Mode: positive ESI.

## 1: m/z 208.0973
peak_list = {120.0806: (999, "C8H10N+ (loss of C3H4O3)"), 136.0757: 26, 148.0750: (123, "C9H10NO+ (loss of C2H4O2)"), 162.0906: (160, "C10H12NO+ (loss of CH2O2)"), 166.0856: (289, "C9H12NO2+ (loss of C2H2O)"), 190.1225: 47, 208.0961: (21, "precursor")}
ID: [M+H]+ of C11H13NO3; probably N-acetylphenylalanine, CC(=O)NC(Cc1ccccc1)C(=O)O or a near isomer. Likely class: Carboxylic acids and derivatives. Confidence 0.75. Elutes at 33.3 min.
Candidates for C11H13NO3 [M+H]+, with the chance of each: N-acetylphenylalanine, CC(=O)NC(Cc1ccccc1)C(=O)O, p=0.46; something else, p=0.54

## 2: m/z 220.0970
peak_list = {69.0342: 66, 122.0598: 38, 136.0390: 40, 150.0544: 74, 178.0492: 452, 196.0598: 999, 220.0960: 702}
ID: Ion formula probably C12H14NO3+. Elutes at 32.7 min.

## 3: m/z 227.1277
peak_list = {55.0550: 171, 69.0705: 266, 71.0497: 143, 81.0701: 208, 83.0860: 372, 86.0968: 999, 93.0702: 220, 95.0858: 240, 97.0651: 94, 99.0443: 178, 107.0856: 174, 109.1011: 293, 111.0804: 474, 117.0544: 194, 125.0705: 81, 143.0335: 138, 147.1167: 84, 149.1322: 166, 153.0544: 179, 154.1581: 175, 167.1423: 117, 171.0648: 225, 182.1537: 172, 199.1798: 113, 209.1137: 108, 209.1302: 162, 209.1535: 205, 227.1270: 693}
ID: Losses from the precursor: C4H8 to 171.0648, C5H8O4 to 95.0858, C6H10O4 to 81.0701. Low-mass fragments fit 149.1322 C11H17+, 147.1167 C11H15+, 117.0544 C5H9O3+, 109.1011 C8H13+, 107.0856 C8H11+, 99.0443 C5H7O2+, 97.0651 C6H9O+, 95.0858 C7H11+, 93.0702 C7H9+, 86.0968 C5H12N+, 83.0860 C6H11+, 81.0701 C6H9+, 71.0497 C4H7O+, 69.0705 C5H9+, 55.0550 C4H7+. Elutes at 32.5 min.

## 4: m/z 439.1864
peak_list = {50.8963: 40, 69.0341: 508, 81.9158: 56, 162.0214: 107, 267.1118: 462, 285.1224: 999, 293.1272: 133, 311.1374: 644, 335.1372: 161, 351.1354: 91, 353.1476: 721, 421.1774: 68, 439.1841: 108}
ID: Losses from the precursor: C6H10O4 to 293.1272. Candidate ion formulas, none certain: C24H27N2O6+ (88% of fragment height). If right, neutral C24H26N2O6, [M+H]+. If C24H27N2O6+: fragment formulas: 421.1774 C24H25N2O5+, 353.1476 C20H21N2O4+, 335.1372 C20H19N2O3+, 311.1374 C18H19N2O3+, 293.1272 C18H17N2O2+, 285.1224 C16H17N2O3+, 267.1118 C16H15N2O2+, 69.0341 C4H5O+. Elutes at 33.5 min.

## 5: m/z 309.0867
peak_list = {59.0500: 83, 60.9684: 22, 69.0836: 21, 117.8831: 25, 153.8845: 23, 192.0287: (45, "C9H6NO4+"), 206.0826: 28, 232.0325: 25, 243.0715: 25, 263.0805: (999, "C16H11N2O2+ (loss of CH2O2)"), 281.0909: (764, "C16H13N2O3+ (loss of CO)"), 309.0859: (810, "precursor")}
ID: [M+H]+ of C17H12N2O4; best candidate, uncertain: Flazin, O=C(O)c1cc2c([nH]c3ccccc32)c(-c2ccc(CO)o2)n1. Confidence 0.64. Elutes at 33.2 min.
Candidates for C17H12N2O4 [M+H]+, with the chance of each: Flazin, O=C(O)c1cc2c([nH]c3ccccc32)c(-c2ccc(CO)o2)n1, p=0.64; O=C(O)c1ccc2c(=O)n3c(c(O)c2n1)-c1ccccc1CC3, p=0.03; something else, p=0.33

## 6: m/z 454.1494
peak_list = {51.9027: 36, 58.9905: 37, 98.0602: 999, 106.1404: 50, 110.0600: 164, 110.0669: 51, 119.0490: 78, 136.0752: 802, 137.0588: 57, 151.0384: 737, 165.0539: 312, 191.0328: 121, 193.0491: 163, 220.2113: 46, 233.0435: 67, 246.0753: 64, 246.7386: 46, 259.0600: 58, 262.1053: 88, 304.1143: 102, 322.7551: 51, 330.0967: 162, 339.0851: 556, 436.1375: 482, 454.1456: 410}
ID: Losses from the precursor: H2O to 436.1375. Candidate ion formulas, none certain: C24H24NO8+ (92% of fragment height). If C24H24NO8+: assigned ions: 436.1375 C24H22NO7+, 339.0851 C19H15O6+, 330.0967 C17H16NO6+, 262.1053 C14H16NO4+, 259.0600 C14H11O5+, 246.0753 C13H12NO4+, 233.0435 C12H9O5+, 193.0491 C10H9O4+, 191.0328 C10H7O4+, 165.0539 C9H9O3+, 151.0384 C8H7O3+, 137.0588 C8H9O2+, 136.0752 C8H10NO+, 119.0490 C8H7O+, 110.0600 C6H8NO+, 98.0602 C5H8NO+. Elutes at 32.8 min.

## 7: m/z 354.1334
peak_list = {69.0343: (26, "C4H5O+"), 214.0853: (37, "C13H12NO2+"), 217.7951: 27, 239.0695: (61, "C15H11O3+"), 258.1122: (60, "C15H16NO3+ (loss of C5H4O2)"), 292.1353: 34, 294.0780: 46, 294.1118: (84, "C18H16NO3+ (loss of C2H4O2)"), 308.0947: 33, 308.1279: (118, "C19H18NO3+ (loss of CH2O2)"), 336.1214: (556, "C20H18NO4+ (loss of H2O)"), 354.1322: (999, "precursor")}
ID: Ion formula probably C20H20NO5+. A better scan would help confirm this. Confidence 0.71. Elutes at 33.1 min.

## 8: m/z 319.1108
peak_list = {86.0604: (862, "C4H8NO+"), 91.8775: 20, 93.8727: 22, 132.0805: 32, 183.0669: 22, 188.0526: (58, "C11H10NS+"), 216.0470: (999, "C12H10NOS+"), 233.0491: 29, 234.0348: 21, 234.0576: (343, "C12H12NO2S+ (loss of C4H7NO)"), 246.8205: 21, 259.0585: 57, 273.1350: 28}
ID: Ion formula probably C16H19N2O3S+. Confidence 0.68. Elutes at 33.6 min.

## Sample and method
Source: Streptomyces coelicolor
MS platform: Diones UltiMate 3000
Preparation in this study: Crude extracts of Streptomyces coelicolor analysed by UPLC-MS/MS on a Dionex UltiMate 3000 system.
Project: Streptomyces data August 2019
Keywords: Streptomyces
